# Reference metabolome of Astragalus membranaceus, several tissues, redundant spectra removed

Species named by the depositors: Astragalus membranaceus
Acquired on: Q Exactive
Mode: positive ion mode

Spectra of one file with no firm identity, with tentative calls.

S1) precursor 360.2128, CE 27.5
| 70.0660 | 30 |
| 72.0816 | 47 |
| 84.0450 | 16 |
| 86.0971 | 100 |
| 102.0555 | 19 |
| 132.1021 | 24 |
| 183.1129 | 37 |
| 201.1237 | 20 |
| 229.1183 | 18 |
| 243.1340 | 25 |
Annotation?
[M+H]+ of C16H29N3O6; a weak lead is Glu-Val-Leu, CC(C)CC(NC(=O)C(NC(=O)C(N)CCC(=O)O)C(C)C)C(=O)O or something close to it. Likely class: Polypeptides. (p = 0.52).
Candidates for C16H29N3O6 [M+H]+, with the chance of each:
  30% Glu-Val-Ile, CCC(C)C(NC(=O)C(NC(=O)C(N)CCC(=O)O)C(C)C)C(=O)O
  10% Glu-Val-Leu, CC(C)CC(NC(=O)C(NC(=O)C(N)CCC(=O)O)C(C)C)C(=O)O
  60% not listed
Fragment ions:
  70.0660 = C4H8N+
  72.0816 = C4H10N+
  84.0450 = C4H6NO+
  86.0971 = C5H12N+
  102.0555 = C4H8NO2+
  132.1021 = C6H14NO2+
  183.1129 = C9H15N2O2+
  201.1237 = C9H17N2O3+
  229.1183 = C10H17N2O4+
  243.1340 = C11H19N2O4+

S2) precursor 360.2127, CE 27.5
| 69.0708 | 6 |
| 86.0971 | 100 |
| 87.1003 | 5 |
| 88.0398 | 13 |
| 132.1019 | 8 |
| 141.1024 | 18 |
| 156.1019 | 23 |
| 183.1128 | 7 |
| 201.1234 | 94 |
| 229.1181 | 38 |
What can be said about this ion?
[M+H]+ of C16H29N3O6; a weak lead is Asp-Leu-Ile, CCC(C)C(NC(=O)C(CC(C)C)NC(=O)C(N)CC(=O)O)C(=O)O or something close to it. Likely class: Polypeptides. (p = 0.51).
Candidates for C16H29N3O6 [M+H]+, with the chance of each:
  11% Asp-Ile-Ile, CCC(C)C(NC(=O)C(NC(=O)C(N)CC(=O)O)C(C)CC)C(=O)O
  8% Asp-Leu-Ile, CCC(C)C(NC(=O)C(CC(C)C)NC(=O)C(N)CC(=O)O)C(=O)O
  7% Asp-Leu-Leu, CC(C)CC(NC(=O)C(CC(C)C)NC(=O)C(N)CC(=O)O)C(=O)O
  7% Asp-Ile-Leu, CCC(C)C(NC(=O)C(N)CC(=O)O)C(=O)NC(CC(C)C)C(=O)O
  67% not listed
Fragment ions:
  69.0708 = C5H9+
  86.0971 = C5H12N+
  88.0398 = C3H6NO2+
  132.1019 = C6H14NO2+
  141.1024 = C7H13N2O+
  156.1019 = C8H14NO2+
  183.1128 = C9H15N2O2+
  201.1234 = C9H17N2O3+
  229.1181 = C10H17N2O4+

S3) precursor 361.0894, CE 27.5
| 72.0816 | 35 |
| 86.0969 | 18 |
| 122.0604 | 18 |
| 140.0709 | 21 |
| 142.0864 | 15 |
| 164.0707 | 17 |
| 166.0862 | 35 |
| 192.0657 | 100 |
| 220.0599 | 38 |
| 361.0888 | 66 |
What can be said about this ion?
Fragments with one fitting formula: 142.0864 C7H12NO2+, 140.0709 C7H10NO2+, 122.0604 C7H8NO+, 86.0969 C5H12N+. Commonly read as 86.0969 (leucine or isoleucine immonium), though other structures fit. Formula: undetermined. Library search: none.

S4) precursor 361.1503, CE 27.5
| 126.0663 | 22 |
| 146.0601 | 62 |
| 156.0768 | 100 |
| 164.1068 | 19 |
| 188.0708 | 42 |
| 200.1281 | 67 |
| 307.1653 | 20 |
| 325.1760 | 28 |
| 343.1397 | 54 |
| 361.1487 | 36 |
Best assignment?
Precursor loses H2O to 343.1397. Candidate ion formulas, none certain: C17H21N4O5+ (score 0.83, explains 83%). The first would be C17H20N4O5 as [M+H]+. Assuming C17H21N4O5+: assigned ions: 343.1397 C17H19N4O4+, 188.0708 C11H10NO2+, 164.1068 C10H14NO+, 156.0768 C6H10N3O2+, 146.0601 C9H8NO+, 126.0663 C5H8N3O+. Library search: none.

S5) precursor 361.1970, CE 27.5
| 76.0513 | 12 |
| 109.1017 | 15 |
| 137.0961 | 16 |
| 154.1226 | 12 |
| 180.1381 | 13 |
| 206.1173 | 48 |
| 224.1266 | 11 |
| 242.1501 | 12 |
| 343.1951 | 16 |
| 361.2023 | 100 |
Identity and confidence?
Fragments with one fitting formula: 154.1226 C9H16NO+, 137.0961 C9H13O+, 109.1017 C8H13+. Formula: undetermined. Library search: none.

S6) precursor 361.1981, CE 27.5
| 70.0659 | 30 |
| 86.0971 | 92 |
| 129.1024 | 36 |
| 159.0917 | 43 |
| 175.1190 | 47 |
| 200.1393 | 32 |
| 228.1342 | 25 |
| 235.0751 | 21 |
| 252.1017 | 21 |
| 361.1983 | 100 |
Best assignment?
Best ion formula, uncertain: C17H25N6O3+. The call may need more than this one scan. (p = 0.61).
Candidates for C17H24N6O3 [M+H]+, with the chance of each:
  30% tryptophylarginine, NC(N)=NCCCC(NC(=O)C(N)Cc1c[nH]c2ccccc12)C(=O)O
  5% N=C(N)NCCCC(N)C(=O)NC(Cc1c[nH]c2ccccc12)C(=O)O
  65% not listed
Fragment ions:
  70.0659 = C4H8N+
  86.0971 = C5H12N+
  129.1024 = C6H13N2O+
  159.0917 = C10H11N2+
  175.1190 = C6H15N4O2+
  200.1393 = C9H18N3O2+
  228.1342 = C10H18N3O3+
  235.0751 = C14H9N3O+•
  361.1983 = precursor

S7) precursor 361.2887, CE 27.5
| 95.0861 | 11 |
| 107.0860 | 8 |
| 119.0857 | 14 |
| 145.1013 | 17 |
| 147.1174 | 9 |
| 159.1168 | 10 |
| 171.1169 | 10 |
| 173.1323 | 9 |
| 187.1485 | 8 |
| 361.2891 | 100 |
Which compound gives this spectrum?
Best ion formula, uncertain: C27H37+. (p = 0.63).
Fragment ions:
  95.0861 = C7H11+
  107.0860 = C8H11+
  119.0857 = C9H11+
  145.1013 = C11H13+
  147.1174 = C11H15+
  159.1168 = C12H15+
  171.1169 = C13H15+
  173.1323 = C13H17+
  187.1485 = C14H19+
  361.2891 = precursor

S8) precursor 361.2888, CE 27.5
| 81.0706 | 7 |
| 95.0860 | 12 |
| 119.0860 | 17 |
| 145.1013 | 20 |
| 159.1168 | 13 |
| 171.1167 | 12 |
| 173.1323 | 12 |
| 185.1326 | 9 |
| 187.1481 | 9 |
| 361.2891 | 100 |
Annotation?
Best ion formula, uncertain: C27H37+. (p = 0.63).
Fragment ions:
  81.0706 = C6H9+
  95.0860 = C7H11+
  119.0860 = C9H11+
  145.1013 = C11H13+
  159.1168 = C12H15+
  171.1167 = C13H15+
  173.1323 = C13H17+
  185.1326 = C14H17+
  187.1481 = C14H19+
  361.2891 = precursor
